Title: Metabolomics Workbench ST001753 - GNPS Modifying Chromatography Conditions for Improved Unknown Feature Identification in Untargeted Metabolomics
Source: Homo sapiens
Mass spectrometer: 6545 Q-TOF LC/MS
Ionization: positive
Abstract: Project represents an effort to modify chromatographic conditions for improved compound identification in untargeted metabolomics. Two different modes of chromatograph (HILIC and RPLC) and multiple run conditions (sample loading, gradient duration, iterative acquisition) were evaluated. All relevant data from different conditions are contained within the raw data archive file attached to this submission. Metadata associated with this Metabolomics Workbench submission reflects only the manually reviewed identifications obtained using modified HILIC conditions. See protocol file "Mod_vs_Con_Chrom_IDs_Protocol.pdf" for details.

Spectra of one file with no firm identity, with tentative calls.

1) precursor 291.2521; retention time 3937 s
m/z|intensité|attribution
43.0542|15|C3H7+
45.0340|100|C2H5O+
57.0705|45|C4H9+
67.0544|4|
69.0695|4|
71.0858|18|C5H11+
81.0699|3|
85.0641|6|C5H9O+
85.1005|16|C6H13+
89.0597|40|
109.0998|5|C8H13+
164.8689|5|
181.1201|3|
219.1741|17|
ID: [M+H]+ of C16H34O4; a weak lead is 2-[2-(2-decoxyethoxy)ethoxy]ethanol, CCCCCCCCCCOCCOCCOCCO or something close to it.
Structure candidates for C16H34O4 [M+H]+, most likely first: 2-[2-(2-decoxyethoxy)ethoxy]ethanol, CCCCCCCCCCOCCOCCOCCO (0.70) | none of these (0.30)

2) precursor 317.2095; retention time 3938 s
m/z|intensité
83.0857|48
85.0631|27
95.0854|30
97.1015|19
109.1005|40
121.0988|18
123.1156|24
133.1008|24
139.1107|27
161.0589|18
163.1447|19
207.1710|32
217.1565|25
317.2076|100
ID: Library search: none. Candidate ion formulas, none certain: C18H30NaO3+, score 0.24. By mass alone: 133.1008 C10H13+, 109.1005 C8H13+, 97.1015 C7H13+, 95.0854 C7H11+, 83.0857 C6H11+.

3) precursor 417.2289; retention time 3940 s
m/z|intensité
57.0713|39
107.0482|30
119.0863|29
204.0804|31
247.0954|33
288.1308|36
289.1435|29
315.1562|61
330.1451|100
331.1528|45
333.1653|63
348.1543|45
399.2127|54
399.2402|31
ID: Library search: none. Formula: undetermined. By mass alone: 119.0863 C9H11+.

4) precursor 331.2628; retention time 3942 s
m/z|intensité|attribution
69.0706|47|C5H9+
81.0693|56|C6H9+
95.0854|63|C7H11+
98.9839|42|
101.0605|34|C5H9O2+
109.1005|28|C8H13+
121.1005|73|C9H13+
123.1165|30|C9H15+
133.1002|48|C10H13+
135.1162|36|C10H15+
149.1312|43|C11H17+
189.1612|33|
299.1349|100|
331.2623|39|C22H35O2+ precursor
ID: Likely formula C22H34O2 ([M+H]+, ion C22H35O2+).

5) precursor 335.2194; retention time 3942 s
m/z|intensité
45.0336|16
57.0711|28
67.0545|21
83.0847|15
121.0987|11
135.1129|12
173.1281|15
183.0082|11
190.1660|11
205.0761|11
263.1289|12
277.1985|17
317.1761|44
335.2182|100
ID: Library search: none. Formula: undetermined. By mass alone: 83.0847 C6H11+, 67.0545 C5H7+, 45.0336 C2H5O+.

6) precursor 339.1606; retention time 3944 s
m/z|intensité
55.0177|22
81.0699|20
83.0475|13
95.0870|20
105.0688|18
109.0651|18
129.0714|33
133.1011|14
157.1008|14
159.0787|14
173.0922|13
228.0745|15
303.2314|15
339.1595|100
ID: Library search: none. Formula: undetermined. By mass alone: 157.1008 C12H13+, 133.1011 C10H13+, 109.0651 C7H9O+, 81.0699 C6H9+, 55.0177 C3H3O+.

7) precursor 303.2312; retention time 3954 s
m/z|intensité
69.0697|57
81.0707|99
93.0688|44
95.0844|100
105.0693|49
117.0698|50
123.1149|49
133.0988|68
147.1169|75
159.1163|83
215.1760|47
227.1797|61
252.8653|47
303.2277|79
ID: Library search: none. Candidate ion formulas, none certain: C20H31O2+, score 0.62. Assuming C20H31O2+: assigned ions: 227.1797 C17H23+, 159.1163 C12H15+, 147.1169 C11H15+, 117.0698 C9H9+, 105.0693 C8H9+, 95.0844 C7H11+, 93.0688 C7H9+, 81.0707 C6H9+, 69.0697 C5H9+.

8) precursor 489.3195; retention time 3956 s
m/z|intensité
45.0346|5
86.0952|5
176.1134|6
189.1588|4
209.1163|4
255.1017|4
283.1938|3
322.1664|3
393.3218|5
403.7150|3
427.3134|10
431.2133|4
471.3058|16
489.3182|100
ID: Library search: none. Formula: undetermined. Neutral losses: H2O to 471.3058. By mass alone: 86.0952 C5H12N+, 45.0346 C2H5O+. Often a marker: 86.0952 (leucine or isoleucine immonium); isomers are possible.

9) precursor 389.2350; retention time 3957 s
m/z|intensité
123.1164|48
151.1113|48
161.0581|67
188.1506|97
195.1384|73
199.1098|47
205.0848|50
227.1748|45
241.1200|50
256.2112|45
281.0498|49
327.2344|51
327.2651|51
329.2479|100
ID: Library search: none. Formula: undetermined. By mass alone: 123.1164 C9H15+.

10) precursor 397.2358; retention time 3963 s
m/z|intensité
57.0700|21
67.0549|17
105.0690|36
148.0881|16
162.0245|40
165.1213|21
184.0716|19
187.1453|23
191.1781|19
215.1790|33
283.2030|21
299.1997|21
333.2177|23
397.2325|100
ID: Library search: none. Formula: undetermined. Neutral losses: CH2O2 + H2O to 333.2177. By mass alone: 67.0549 C5H7+, 57.0700 C4H9+.

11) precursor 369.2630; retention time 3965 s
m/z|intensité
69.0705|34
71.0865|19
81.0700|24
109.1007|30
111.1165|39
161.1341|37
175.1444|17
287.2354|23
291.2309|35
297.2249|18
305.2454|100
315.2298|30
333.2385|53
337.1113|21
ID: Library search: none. Formula: undetermined. Neutral losses: 3 H2O to 315.2298, CH2O2 + H2O to 305.2454. By mass alone: 111.1165 C8H15+, 109.1007 C8H13+, 81.0700 C6H9+, 71.0865 C5H11+, 69.0705 C5H9+.

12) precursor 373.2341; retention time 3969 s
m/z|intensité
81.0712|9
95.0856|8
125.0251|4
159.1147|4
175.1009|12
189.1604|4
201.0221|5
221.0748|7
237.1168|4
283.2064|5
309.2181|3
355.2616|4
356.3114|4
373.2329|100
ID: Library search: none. Formula: undetermined. Neutral losses: CH2O2 + H2O to 309.2181. By mass alone: 95.0856 C7H11+.

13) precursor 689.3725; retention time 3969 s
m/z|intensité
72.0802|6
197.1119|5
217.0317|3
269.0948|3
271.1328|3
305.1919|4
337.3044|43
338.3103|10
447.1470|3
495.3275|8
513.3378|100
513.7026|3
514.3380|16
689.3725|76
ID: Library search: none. Formula: undetermined. Neutral losses: C6H8O6 to 513.3378. By mass alone: 72.0802 C4H10N+.

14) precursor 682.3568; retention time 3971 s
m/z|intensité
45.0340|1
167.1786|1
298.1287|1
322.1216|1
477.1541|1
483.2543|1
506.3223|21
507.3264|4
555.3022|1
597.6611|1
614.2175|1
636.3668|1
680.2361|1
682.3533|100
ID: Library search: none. Formula: undetermined. Neutral losses: C6H8O6 to 506.3223. By mass alone: 45.0340 C2H5O+.

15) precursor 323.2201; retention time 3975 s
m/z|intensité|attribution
55.0155|43|CH4NaO+
55.0534|28|C4H7+
69.0699|32|C5H9+
93.0701|37|C7H9+
95.0847|48|C7H11+
97.1006|36|C7H13+
109.1019|83|C8H13+
147.0682|31|
175.1446|29|
192.9400|30|
197.1273|42|
207.1010|32|
217.1937|25|
323.2189|100|C17H32NaO4+ precursor
ID: Ion formula probably C17H32NaO4+. This spectrum alone may not be enough to confirm it.

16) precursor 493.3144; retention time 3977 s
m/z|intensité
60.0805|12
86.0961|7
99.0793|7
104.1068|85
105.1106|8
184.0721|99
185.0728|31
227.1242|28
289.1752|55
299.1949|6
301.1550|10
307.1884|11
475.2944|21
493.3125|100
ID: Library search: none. Formula: undetermined. By mass alone: 104.1068 C5H14NO+, 86.0961 C5H12N+, 60.0805 C3H10N+. Often a marker: 104.1068 (choline); isomers are possible.

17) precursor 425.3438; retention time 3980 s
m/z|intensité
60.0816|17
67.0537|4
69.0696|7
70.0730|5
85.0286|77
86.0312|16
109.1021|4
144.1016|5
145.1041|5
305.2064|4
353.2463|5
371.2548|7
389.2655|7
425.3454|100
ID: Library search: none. Formula: undetermined. By mass alone: 109.1021 C8H13+, 85.0286 C4H5O2+, 69.0696 C5H9+, 67.0537 C5H7+, 60.0816 C3H10N+. Often a marker: 85.0286 (the acylcarnitine marker); isomers are possible.

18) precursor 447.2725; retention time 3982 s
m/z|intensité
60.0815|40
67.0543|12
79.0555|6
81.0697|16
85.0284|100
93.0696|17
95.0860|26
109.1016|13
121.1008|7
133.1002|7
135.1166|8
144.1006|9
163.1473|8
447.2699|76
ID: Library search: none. Formula: undetermined. By mass alone: 135.1166 C10H15+, 121.1008 C9H13+, 109.1016 C8H13+, 95.0860 C7H11+, 93.0696 C7H9+, 85.0284 C4H5O2+, 81.0697 C6H9+, 67.0543 C5H7+, 60.0815 C3H10N+. Often a marker: 85.0284 (the acylcarnitine marker); isomers are possible.

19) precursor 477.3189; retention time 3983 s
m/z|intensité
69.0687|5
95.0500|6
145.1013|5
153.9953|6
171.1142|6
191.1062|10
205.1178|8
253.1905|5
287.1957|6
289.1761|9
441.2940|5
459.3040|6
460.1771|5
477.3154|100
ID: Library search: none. Formula: undetermined. By mass alone: 145.1013 C11H13+, 95.0500 C6H7O+, 69.0687 C5H9+.

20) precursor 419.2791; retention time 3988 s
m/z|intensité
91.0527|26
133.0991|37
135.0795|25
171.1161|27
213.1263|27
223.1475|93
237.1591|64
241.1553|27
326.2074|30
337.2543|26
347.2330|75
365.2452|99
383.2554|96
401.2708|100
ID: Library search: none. Formula: undetermined. Neutral losses: 2 H2O to 383.2554, 3 H2O to 365.2452. By mass alone: 171.1161 C13H15+.

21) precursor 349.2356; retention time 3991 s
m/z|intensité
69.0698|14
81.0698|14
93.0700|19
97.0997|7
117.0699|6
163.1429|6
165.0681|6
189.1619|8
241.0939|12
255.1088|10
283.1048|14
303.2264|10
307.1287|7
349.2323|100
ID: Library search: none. Formula: undetermined. By mass alone: 163.1429 C7H19N2O2+, 117.0699 C9H9+, 97.0997 C7H13+, 93.0700 C7H9+, 81.0698 C6H9+, 69.0698 C5H9+.

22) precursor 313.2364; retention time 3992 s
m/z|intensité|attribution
43.0543|18|C3H7+
55.0538|19|C4H7+
57.0695|18|C4H9+
81.0698|20|C6H9+
83.0860|30|C6H11+
91.0533|44|C7H7+
95.0862|18|C7H11+
107.0851|20|C8H11+
135.1168|28|C10H15+
149.0233|23|
159.1164|19|C12H15+
161.1290|19|
235.1993|17|
277.2139|100|C18H29O2+
ID: Likely formula C18H32O4 ([M+H]+, ion C18H33O4+).

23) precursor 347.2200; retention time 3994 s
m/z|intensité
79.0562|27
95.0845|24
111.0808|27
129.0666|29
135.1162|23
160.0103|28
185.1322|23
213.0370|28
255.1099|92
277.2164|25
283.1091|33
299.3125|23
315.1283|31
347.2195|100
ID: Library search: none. Formula: undetermined. By mass alone: 135.1162 C10H15+.

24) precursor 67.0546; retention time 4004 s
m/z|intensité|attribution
41.0395|100|C3H5+
51.0233|16|C4H3+
65.0389|24|
67.0547|9|C5H7+ precursor
ID: Ion formula probably C5H7+.

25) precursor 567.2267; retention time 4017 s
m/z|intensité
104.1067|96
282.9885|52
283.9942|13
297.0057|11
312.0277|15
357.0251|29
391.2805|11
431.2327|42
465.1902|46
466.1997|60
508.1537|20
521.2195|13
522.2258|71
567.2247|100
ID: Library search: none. Formula: undetermined. Neutral losses: CH2O2 to 521.2195, C3H9N to 508.1537. By mass alone: 104.1067 C5H14NO+. Often a marker: 104.1067 (choline); isomers are possible.

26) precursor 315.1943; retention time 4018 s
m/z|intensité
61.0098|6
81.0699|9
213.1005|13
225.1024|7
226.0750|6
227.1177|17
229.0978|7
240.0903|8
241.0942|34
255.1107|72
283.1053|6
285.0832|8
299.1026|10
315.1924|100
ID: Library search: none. Formula: undetermined. By mass alone: 81.0699 C6H9+.

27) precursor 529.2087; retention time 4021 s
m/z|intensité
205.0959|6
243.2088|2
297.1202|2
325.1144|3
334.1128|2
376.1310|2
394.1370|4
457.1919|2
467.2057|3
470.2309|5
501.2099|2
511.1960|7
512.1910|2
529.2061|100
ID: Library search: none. Formula: undetermined. Neutral losses: H2O to 511.1960.

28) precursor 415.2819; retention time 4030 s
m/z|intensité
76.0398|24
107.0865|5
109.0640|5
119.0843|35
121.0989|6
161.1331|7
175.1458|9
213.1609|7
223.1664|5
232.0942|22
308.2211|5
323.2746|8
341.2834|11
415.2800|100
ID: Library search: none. Formula: undetermined. By mass alone: 161.1331 C12H17+, 107.0865 C8H11+, 76.0398 C2H6NO2+.

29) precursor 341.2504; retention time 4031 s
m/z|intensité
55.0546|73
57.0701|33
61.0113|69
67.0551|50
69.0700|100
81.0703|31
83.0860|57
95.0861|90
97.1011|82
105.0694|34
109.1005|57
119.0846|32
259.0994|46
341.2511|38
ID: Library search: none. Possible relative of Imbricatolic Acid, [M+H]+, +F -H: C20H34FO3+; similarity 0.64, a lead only. Candidate ion formulas, none certain: C20H37O2S+, score 0.09. By mass alone: 109.1005 C8H13+, 105.0694 C8H9+, 97.1011 C7H13+, 95.0861 C7H11+, 83.0860 C6H11+, 81.0703 C6H9+, 69.0700 C5H9+, 67.0551 C5H7+, 57.0701 C4H9+, 55.0546 C4H7+.
